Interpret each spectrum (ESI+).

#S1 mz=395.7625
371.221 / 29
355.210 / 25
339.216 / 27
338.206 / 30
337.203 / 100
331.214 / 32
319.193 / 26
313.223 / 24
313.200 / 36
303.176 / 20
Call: Not annotated. RT 800 s.

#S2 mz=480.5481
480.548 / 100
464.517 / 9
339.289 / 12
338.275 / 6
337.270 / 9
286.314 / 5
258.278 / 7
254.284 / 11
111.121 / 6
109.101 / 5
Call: Small ions: 109.101 C8H13+. RT 786 s.

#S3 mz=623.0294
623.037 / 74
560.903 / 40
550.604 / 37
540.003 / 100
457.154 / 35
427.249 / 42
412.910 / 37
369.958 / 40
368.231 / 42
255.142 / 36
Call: Unknown. RT 808 s.

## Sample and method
Source given for the study: Pseudomonas aeruginosa group
Mass spectrometer: maXis
Health: cystic fibrosis
Material: sputum (uncultured)
Study: WinCF pH Experiments
